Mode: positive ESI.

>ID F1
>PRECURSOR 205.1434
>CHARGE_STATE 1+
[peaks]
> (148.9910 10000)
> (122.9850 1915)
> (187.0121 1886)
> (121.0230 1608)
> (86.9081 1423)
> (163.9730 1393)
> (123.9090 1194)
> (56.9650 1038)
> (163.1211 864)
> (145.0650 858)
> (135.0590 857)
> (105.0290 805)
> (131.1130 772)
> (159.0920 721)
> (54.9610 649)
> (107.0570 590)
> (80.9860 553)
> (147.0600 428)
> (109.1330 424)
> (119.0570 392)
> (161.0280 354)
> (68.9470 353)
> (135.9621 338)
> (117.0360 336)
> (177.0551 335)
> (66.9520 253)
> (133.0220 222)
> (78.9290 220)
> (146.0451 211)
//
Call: Ion formula probably C10H21O4+. Some main peaks are unassigned, so the spectrum may be mixed. Retention time: 1.5 min.

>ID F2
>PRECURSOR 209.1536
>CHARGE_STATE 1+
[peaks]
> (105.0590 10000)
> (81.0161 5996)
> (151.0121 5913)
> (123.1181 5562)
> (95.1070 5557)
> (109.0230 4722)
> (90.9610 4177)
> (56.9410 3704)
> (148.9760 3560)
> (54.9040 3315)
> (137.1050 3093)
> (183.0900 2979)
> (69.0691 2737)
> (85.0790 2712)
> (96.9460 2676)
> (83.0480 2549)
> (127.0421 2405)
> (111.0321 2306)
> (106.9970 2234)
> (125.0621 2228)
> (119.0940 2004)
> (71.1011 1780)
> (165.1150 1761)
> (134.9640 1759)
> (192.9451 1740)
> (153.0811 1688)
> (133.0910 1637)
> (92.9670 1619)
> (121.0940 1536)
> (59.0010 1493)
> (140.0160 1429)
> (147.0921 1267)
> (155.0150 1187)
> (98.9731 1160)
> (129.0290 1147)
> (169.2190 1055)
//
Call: Ion formula probably C13H21O2+. Some main peaks are unassigned, so the spectrum may be mixed. Retention time: 1.5 min.

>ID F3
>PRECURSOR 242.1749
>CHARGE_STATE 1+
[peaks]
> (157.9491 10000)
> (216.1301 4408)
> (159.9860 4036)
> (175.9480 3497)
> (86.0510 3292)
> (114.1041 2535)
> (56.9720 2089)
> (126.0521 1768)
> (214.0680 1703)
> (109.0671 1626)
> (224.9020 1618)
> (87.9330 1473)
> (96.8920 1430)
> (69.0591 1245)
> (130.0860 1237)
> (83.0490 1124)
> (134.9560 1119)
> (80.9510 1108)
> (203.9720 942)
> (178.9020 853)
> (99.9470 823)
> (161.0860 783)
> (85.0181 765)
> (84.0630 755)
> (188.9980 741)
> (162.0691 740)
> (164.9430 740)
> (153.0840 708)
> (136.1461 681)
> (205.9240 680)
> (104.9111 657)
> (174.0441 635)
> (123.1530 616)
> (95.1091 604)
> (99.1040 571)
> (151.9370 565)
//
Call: Ion formula probably C13H24NO3+. Some main peaks are unassigned, so the spectrum may be mixed. Retention time: 1.6 min.

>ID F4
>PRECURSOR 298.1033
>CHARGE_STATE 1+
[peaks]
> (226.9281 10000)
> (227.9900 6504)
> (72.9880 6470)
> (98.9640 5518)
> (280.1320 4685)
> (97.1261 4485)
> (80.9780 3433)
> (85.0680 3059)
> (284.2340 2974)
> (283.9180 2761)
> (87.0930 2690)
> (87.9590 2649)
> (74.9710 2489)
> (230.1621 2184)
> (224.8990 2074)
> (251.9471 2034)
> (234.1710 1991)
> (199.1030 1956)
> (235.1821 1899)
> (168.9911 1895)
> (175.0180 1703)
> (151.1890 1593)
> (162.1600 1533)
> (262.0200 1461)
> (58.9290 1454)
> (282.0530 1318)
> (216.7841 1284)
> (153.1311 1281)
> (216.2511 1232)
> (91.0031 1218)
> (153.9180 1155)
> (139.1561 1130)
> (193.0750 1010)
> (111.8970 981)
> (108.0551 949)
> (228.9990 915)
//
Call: Unassigned. Retention time: 1.6 min.

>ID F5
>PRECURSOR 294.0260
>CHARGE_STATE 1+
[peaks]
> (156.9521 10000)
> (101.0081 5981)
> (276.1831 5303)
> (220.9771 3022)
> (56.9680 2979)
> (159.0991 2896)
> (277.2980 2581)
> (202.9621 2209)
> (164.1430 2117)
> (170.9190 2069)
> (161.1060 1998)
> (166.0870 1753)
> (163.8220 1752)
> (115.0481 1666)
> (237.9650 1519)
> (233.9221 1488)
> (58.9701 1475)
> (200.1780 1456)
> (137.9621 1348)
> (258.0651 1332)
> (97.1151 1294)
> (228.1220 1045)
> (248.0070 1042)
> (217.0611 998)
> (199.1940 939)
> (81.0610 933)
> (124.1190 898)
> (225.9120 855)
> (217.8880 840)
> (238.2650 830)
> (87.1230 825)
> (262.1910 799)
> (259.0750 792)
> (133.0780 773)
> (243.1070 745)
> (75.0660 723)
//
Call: Precursor loses C3H9NO2 to 202.9621. Retention time: 1.5 min.

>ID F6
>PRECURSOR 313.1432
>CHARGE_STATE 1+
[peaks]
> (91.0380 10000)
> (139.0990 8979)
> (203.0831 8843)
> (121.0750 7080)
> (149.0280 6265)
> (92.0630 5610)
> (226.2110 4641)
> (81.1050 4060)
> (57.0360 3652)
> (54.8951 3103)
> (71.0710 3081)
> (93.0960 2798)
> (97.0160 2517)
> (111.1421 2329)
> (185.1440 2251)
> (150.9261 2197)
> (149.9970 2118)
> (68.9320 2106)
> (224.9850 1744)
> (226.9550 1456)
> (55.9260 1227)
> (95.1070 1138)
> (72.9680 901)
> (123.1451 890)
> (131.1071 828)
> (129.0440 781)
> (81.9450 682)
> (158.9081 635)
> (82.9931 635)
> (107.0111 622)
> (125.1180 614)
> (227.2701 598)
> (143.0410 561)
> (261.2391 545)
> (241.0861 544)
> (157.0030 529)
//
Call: Ion formula probably C19H21O4+. Some main peaks are unassigned, so the spectrum may be mixed. Retention time: 1.5 min.

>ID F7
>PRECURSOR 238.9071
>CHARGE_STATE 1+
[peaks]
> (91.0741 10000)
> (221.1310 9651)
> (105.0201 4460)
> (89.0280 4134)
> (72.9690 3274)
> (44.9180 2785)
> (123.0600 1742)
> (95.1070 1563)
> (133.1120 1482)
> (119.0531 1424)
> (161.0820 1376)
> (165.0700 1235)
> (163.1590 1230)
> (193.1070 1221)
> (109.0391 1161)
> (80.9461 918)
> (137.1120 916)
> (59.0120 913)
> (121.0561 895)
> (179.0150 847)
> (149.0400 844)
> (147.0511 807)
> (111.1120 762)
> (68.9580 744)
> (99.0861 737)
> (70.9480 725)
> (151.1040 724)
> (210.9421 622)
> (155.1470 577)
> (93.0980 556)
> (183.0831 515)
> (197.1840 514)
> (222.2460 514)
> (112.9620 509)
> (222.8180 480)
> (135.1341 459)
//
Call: No confident match or formula. Retention time: 1.7 min.

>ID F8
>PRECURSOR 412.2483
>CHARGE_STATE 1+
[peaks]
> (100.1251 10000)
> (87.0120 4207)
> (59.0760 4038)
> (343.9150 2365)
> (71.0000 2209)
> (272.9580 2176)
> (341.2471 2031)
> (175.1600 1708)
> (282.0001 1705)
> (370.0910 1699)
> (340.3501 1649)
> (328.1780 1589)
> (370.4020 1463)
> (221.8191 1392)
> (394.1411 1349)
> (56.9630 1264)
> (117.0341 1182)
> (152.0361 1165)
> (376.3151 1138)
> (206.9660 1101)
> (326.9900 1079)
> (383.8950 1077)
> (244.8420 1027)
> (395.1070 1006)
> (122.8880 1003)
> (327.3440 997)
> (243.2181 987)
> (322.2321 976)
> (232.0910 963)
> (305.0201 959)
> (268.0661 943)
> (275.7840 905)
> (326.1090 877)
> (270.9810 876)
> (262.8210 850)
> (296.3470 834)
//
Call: Ion formula probably C25H34NO4+. Some main peaks are unassigned, so the spectrum may be mixed. Retention time: 1.5 min.

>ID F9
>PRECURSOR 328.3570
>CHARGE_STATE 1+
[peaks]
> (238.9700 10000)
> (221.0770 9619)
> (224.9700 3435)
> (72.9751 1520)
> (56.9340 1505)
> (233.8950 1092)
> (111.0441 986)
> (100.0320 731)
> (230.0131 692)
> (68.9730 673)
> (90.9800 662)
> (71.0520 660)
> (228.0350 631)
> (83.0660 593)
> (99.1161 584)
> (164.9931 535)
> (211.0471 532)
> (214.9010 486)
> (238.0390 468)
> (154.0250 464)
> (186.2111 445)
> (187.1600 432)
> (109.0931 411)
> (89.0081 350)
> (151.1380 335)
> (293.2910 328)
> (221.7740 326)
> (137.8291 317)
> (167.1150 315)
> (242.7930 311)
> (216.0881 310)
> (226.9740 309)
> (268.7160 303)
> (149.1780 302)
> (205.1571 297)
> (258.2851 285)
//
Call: No confident match or formula. Retention time: 1.5 min.

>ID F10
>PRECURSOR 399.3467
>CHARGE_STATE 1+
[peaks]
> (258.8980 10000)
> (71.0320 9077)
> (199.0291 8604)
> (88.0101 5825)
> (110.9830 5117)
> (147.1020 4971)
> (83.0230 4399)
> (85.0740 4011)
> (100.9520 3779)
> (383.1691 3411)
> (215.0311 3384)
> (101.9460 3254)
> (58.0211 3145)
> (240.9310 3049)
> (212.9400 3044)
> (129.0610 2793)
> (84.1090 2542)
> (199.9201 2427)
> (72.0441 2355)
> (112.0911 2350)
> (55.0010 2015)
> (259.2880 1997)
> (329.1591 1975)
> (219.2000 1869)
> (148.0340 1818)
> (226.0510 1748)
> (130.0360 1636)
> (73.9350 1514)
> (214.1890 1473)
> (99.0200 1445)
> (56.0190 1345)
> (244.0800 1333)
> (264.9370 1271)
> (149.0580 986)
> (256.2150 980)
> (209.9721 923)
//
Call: Ion formula probably C24H47O4+. Some main peaks are unassigned, so the spectrum may be mixed. Retention time: 1.6 min.

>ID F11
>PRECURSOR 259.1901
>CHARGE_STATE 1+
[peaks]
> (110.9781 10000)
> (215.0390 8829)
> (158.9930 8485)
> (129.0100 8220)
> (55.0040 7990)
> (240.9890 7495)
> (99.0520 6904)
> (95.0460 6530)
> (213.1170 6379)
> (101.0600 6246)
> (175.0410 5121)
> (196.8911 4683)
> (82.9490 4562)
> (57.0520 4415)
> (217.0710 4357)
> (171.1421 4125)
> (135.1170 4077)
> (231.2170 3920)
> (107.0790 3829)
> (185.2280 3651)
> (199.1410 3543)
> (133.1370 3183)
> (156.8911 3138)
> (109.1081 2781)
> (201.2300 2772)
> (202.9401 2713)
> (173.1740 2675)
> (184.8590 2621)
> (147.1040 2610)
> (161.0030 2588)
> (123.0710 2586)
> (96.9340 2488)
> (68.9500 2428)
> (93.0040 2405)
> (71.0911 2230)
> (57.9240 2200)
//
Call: Unknown. Retention time: 1.7 min.

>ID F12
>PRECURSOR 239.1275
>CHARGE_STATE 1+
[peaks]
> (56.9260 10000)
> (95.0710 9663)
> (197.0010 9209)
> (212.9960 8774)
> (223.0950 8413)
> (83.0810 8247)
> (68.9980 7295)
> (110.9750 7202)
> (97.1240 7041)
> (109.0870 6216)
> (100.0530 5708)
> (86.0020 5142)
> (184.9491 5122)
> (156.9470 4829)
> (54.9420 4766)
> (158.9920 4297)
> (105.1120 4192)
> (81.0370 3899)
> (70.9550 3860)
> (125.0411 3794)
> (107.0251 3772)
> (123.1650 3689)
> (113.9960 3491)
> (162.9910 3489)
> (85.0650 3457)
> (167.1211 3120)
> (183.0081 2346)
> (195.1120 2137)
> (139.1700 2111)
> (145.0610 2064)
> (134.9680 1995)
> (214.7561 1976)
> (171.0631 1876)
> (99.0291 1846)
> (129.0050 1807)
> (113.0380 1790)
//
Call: Not annotated. Retention time: 1.5 min.

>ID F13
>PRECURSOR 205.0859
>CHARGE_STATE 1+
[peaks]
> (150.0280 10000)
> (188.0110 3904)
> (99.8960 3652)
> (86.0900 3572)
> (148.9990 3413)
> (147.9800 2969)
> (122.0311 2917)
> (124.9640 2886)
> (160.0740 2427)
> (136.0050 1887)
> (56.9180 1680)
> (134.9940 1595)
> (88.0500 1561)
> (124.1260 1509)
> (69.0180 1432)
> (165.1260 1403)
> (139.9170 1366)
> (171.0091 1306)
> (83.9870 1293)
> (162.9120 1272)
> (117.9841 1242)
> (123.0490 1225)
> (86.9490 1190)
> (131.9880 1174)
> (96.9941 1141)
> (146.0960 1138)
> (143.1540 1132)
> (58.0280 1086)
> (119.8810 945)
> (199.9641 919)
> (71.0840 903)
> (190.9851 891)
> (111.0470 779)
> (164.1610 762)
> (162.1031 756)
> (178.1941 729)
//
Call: Ion formula probably C12H13O3+. Some main peaks are unassigned, so the spectrum may be mixed. Retention time: 1.5 min.

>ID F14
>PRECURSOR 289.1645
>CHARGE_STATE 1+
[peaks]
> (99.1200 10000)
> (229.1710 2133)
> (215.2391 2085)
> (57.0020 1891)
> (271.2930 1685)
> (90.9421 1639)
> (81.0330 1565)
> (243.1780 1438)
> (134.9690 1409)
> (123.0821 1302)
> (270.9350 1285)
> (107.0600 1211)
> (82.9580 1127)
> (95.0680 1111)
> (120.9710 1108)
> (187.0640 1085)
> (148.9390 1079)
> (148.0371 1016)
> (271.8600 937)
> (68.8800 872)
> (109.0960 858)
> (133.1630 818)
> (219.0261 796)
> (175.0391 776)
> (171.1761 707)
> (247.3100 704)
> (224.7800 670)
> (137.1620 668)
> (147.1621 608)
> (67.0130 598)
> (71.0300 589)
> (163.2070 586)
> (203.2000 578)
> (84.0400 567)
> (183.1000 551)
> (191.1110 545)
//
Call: No confident match or formula. Retention time: 1.6 min.

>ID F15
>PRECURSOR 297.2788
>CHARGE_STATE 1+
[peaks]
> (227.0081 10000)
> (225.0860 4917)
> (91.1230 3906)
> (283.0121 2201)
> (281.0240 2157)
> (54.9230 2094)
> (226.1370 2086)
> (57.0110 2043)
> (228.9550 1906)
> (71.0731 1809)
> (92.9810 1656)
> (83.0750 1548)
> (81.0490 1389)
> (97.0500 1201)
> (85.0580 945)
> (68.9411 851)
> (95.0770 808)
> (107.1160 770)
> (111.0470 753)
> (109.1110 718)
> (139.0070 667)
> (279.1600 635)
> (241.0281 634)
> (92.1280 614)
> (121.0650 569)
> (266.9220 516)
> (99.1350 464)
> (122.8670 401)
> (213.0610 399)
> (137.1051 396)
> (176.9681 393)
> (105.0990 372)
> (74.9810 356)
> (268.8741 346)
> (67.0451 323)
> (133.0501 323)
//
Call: Unassigned. Retention time: 1.5 min.

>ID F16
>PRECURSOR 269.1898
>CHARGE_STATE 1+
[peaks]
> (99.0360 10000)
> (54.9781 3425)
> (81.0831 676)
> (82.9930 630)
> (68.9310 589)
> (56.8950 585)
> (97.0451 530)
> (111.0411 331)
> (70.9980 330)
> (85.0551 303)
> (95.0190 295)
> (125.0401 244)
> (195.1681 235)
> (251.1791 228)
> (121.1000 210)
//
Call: Ion formula probably C19H25O+. This ion alone may not settle the call. Some main peaks are unassigned, so the spectrum may be mixed. Retention time: 1.5 min.

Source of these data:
Species: Homo sapiens
Mass spectrometer: Orbitrap Eclipse
Preparation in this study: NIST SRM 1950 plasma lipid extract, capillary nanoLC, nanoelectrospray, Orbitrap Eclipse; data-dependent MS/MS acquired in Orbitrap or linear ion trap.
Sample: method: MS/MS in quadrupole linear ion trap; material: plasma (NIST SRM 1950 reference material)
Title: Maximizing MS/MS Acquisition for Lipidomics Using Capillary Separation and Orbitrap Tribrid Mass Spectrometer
